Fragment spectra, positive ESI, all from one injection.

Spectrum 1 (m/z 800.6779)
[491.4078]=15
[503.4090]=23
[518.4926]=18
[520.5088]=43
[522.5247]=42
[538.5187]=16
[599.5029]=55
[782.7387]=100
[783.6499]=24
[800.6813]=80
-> Ion formula probably C50H90NO6+. (p = 0.85). Observed at 9.3 min.
Peak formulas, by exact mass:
  800.6813 precursor
  783.6499 C50H87O6+
  599.5029 C39H67O4+
  538.5187 C34H68NO3+
  522.5247 C34H68NO2+
  520.5088 C34H66NO2+
  518.4926 C34H64NO2+
  503.4090 C32H55O4+

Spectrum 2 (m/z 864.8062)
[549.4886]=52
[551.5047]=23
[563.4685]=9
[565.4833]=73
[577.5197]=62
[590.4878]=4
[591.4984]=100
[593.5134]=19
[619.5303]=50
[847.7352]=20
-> Ion formula C54H106NO6+; adduct and structure open. Class: Glycerolipids. (p = 0.91). Observed at 9.3 min.
Peak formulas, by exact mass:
  593.5134 C37H69O5+
  577.5197 C37H69O4+
  565.4833 C35H65O5+
  551.5047 C35H67O4+
  549.4886 C35H65O4+

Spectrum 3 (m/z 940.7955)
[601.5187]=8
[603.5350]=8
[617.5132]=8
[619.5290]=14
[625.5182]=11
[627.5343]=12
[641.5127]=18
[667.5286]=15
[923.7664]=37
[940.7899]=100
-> No confident formula. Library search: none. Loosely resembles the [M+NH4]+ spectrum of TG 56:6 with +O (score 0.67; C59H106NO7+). Observed at 9.4 min.

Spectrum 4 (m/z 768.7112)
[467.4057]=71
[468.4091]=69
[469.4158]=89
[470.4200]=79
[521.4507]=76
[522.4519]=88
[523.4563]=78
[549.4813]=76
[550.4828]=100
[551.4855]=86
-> No confident formula. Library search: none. Observed at 9.5 min.

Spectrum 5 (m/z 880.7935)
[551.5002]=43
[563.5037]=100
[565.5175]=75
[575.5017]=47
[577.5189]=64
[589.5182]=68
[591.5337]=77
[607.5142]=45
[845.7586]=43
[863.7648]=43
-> Ion formula probably C54H106NO7+. Class: Glycerolipids. (p = 0.80). Observed at 9.5 min.
Peak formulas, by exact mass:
  845.7586 C54H101O6+
  591.5337 C38H71O4+
  577.5189 C37H69O4+
  565.5175 C36H69O4+
  563.5037 C36H67O4+

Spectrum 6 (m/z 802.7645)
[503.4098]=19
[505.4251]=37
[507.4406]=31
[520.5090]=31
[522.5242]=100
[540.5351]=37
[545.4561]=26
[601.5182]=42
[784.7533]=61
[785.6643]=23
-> Likely formula C52H99NO4 ([M+H]+, ion C52H100NO4+). (p = 0.73). Observed at 9.5 min.
Chance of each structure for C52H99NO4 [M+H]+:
  0.37 CCCCCCCCC=CCCCCCCCC(=O)OCC(NC(=O)CCCCCCCCCCCCCCC)C(O)C=CCCCCCCCCCCCCC
  0.06 CCCCCCCCC=CCCCCCCCC(=O)NC(COC(=O)CCCCCCCCCCCCCCC)C(O)C=CCCCCCCCCCCCCC
  0.57 something else
Peak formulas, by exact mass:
  784.7533 C52H98NO3+
  540.5351 C34H70NO3+
  522.5242 C34H68NO2+
  520.5090 C34H66NO2+
  507.4406 C32H59O4+
  505.4251 C32H57O4+

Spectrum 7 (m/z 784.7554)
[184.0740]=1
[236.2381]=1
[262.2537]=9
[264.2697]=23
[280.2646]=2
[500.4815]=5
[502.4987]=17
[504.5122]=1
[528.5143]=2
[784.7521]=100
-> Ion formula probably C52H98NO3+. This ion alone may not settle the call. (p = 0.68). Observed at 9.6 min.
Peak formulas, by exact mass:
  784.7521 precursor
  528.5143 C36H66NO+
  502.4987 C34H64NO+
  500.4815 C34H62NO+
  280.2646 C18H34NO+
  264.2697 C18H34N+
  262.2537 C18H32N+
  236.2381 C16H30N+

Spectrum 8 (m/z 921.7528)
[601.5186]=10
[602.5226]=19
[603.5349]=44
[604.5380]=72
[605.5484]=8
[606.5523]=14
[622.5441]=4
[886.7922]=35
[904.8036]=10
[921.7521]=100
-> Ion formula C57H102NaO7+; adduct and structure open. This ion alone may not settle the call. Observed at 9.6 min.

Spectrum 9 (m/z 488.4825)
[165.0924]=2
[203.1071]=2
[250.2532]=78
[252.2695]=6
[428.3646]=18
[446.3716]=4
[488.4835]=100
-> Likely the lipid Cer 33:1;O2 (C33H65NO3, [M+H-2H2O]+). (p = 0.85). Observed at 9.6 min.
Peak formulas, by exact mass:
  488.4835 precursor
  252.2695 C17H34N+
  250.2532 C17H32N+

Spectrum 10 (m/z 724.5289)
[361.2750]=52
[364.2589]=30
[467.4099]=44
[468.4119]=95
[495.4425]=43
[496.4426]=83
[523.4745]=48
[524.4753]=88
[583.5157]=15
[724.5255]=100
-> A weak lead: PE O-36:5, C41H74NO7P, [M+H]+. (p = 0.56). Observed at 9.6 min.
Peak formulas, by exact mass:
  724.5255 precursor
  523.4745 C33H63O4+
  495.4425 C31H59O4+
  467.4099 C29H55O4+
  361.2750 C23H37O3+

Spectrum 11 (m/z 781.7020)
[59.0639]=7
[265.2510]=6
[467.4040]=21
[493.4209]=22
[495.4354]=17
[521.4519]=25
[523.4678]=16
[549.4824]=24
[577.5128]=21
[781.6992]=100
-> No confident formula. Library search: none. Observed at 9.7 min.

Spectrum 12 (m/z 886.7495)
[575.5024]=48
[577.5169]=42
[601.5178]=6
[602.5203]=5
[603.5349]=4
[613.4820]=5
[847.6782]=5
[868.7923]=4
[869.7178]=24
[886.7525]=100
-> Ion formula probably C55H100NO7+. Observed at 9.7 min.

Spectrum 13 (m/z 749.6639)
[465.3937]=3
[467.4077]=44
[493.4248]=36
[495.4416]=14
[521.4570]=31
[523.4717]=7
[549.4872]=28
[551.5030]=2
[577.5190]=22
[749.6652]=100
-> Ion formula C47H89O6+; adduct and structure open. Class: Glycerolipids. (p = 0.99). Observed at 9.7 min.
Peak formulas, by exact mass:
  749.6652 precursor
  577.5190 C37H69O4+
  551.5030 C35H67O4+
  549.4872 C35H65O4+
  523.4717 C33H63O4+
  521.4570 C33H61O4+
  495.4416 C31H59O4+
  493.4248 C31H57O4+
  465.3937 C29H53O4+

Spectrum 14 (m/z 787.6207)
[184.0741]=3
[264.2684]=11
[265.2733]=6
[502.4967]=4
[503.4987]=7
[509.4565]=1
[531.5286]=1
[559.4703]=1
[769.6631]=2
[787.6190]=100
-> Ion formula probably C47H88KO6+. This ion alone may not settle the call. Observed at 9.7 min.

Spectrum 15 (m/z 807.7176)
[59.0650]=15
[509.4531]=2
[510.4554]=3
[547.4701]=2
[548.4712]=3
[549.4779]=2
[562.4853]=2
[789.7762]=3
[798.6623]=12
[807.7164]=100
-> Ion formula probably C49H95N2O6+. This ion alone may not settle the call. Observed at 9.8 min.

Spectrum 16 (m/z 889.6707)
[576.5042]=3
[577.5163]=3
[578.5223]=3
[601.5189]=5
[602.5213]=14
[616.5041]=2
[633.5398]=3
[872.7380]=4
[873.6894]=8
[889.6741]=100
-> Ion formula probably C55H94KO6+. Observed at 9.8 min.
Peak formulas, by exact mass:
  889.6741 precursor
  633.5398 C42H74KO+
  616.5041 C39H68O5+•
  602.5213 C41H71K+•
  601.5189 C39H69O4+
  578.5223 C39H71K+•
  576.5042 C39H69K+•

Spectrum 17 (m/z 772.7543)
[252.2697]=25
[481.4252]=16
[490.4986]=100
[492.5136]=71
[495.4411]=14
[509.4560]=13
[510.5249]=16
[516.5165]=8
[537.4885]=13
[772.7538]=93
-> A weak lead: Cer 51:3;O2, C51H97NO3, [M+H]+. (p = 0.62). Observed at 9.8 min.
Peak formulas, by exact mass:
  772.7538 precursor
  516.5165 C35H66NO+
  510.5249 C33H68NO2+
  492.5136 C33H66NO+
  490.4986 C33H64NO+
  252.2697 C17H34N+

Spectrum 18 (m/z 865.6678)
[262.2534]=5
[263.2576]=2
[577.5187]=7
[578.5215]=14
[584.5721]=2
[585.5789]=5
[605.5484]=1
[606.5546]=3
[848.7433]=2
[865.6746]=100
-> Ion formula probably C53H94KO6+. Observed at 9.9 min.
Peak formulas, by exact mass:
  865.6746 precursor
  606.5546 C41H75K+•
  605.5484 C39H73O4+
  578.5215 C39H71K+•
  577.5187 C37H69O4+

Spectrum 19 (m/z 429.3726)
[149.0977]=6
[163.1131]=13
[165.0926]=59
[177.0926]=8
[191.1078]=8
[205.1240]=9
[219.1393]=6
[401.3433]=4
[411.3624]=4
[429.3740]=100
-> Ion formula C29H49O2+; adduct and structure open. Observed at 9.9 min.

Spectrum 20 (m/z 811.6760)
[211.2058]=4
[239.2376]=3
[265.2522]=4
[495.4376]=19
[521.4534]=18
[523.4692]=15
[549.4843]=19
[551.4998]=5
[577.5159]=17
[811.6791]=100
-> Ion formula probably C52H91O6+. This scan alone may not settle the call. Observed at 9.9 min.

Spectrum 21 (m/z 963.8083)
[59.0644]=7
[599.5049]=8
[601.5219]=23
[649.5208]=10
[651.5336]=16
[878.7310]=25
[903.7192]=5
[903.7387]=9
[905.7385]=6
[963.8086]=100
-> Ion formula probably C61H107N2O6+. This ion alone may not settle the call. (p = 0.80). Observed at 10.1 min.
Peak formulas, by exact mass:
  963.8086 precursor
  905.7385 C57H97N2O6+
  903.7387 C58H97NO6+•
  878.7310 C56H96NO6+
  601.5219 C39H69O4+
  599.5049 C39H67O4+

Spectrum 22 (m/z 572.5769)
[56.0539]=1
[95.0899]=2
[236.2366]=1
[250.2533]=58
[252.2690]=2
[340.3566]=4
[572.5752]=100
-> A weak lead: Cer 39:1;O2, C39H77NO3, [M+H-2H2O]+. (p = 0.69). Observed at 10.2 min.
Peak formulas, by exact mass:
  572.5752 precursor
  340.3566 C22H46NO+
  252.2690 C17H34N+
  250.2533 C17H32N+

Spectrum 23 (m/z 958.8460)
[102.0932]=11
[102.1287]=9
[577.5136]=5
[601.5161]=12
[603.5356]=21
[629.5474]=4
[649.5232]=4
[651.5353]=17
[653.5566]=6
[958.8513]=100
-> Fragments with one fitting formula: 102.1287 C6H16N+. No confident formula. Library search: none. Observed at 10.4 min.

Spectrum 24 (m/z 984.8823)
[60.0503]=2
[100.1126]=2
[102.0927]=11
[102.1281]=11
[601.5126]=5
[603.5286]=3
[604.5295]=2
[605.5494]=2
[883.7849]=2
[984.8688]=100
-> Fragments with one fitting formula: 102.1281 C6H16N+, 100.1126 C6H14N+. No confident formula. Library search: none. Observed at 10.4 min.

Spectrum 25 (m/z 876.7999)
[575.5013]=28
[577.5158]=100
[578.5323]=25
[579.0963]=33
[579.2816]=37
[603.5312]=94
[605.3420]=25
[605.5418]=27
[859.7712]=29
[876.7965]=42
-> Ion formula C55H106NO6+; adduct and structure open. Observed at 10.5 min.

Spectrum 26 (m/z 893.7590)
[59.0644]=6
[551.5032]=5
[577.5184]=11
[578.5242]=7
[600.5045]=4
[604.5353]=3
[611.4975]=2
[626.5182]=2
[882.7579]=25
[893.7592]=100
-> Ion formula C56H102NaO6+; adduct and structure open. This ion alone may not settle the call. Observed at 10.5 min.

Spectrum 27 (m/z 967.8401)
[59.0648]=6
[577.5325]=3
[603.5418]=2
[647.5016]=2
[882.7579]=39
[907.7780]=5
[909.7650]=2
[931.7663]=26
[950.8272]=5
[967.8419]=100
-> Ion formula probably C61H111N2O6+. This ion alone may not settle the call. (p = 0.81). Observed at 10.5 min.
Peak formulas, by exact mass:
  967.8419 precursor
  909.7650 C57H101N2O6+
  907.7780 C59H103O6+
  882.7579 C56H100NO6+
  647.5016 C38H67N2O6+

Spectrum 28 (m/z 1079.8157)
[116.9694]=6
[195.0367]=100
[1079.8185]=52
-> Ion formula probably C65H112N2O8P+. (p = 0.64). Observed at 10.6 min.

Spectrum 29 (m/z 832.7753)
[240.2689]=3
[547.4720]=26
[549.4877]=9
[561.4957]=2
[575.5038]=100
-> Likely formula C53H98O5 ([M+NH4]+, ion C53H102NO5+). Class: Glycerolipids. (p = 0.87). Observed at 10.6 min.
Peak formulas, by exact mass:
  575.5038 C37H67O4+
  549.4877 C35H65O4+
  547.4720 C35H63O4+

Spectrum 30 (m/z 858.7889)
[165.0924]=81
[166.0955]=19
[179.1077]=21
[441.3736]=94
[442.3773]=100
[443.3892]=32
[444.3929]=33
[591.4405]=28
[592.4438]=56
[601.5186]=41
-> Ion formula probably C55H104NO5+. This scan alone may not settle the call. (p = 0.80). Observed at 10.7 min.
Peak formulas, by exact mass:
  601.5186 C39H69O4+
  443.3892 C30H51O2+
  441.3736 C30H49O2+
  179.1077 C11H15O2+
  165.0924 C10H13O2+

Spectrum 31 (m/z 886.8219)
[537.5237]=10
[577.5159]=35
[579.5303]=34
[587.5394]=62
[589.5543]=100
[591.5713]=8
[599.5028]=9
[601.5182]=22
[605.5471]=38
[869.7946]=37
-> Likely formula C57H104O5 ([M+NH4]+, ion C57H108NO5+). Class: Glycerolipids. (p = 0.88). Observed at 10.7 min.
Peak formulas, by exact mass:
  869.7946 C57H105O5+
  601.5182 C39H69O4+
  591.5713 C39H75O3+
  589.5543 C39H73O3+
  587.5394 C39H71O3+
  537.5237 C35H69O3+

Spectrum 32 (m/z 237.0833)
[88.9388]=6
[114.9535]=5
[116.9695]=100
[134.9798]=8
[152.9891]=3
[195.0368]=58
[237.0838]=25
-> Reads as calcium adduct ion (CaC8H21O3S+). (p = 0.93). Observed at 10.9 min.

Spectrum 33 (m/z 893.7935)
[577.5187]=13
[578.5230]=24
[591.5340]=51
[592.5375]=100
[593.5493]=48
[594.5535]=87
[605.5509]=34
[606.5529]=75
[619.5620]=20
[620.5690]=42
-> Ion formula C57H106NaO5+; adduct and structure open. This ion alone may not settle the call. Observed at 10.9 min.

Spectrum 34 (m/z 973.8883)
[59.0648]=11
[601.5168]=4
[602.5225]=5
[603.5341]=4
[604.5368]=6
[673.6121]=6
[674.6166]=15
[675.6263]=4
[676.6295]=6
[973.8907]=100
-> Ion formula probably C61H117N2O6+. This ion alone may not settle the call. (p = 0.80). Observed at 11.0 min.
Peak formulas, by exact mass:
  973.8907 precursor
  676.6295 C43H82NO4+
  601.5168 C34H69N2O6+

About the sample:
Species: Homo sapiens
Study design: Lipidomics of subcutaneous white adipose tissue biopsies from patients carrying different hormone-sensitive lipase (HSL) variants. The design compares wild type, heterozygous and knockout HSL carriers.
Run details: material: white subcutaneous adipose tissue; method: QTOF positive mode
Data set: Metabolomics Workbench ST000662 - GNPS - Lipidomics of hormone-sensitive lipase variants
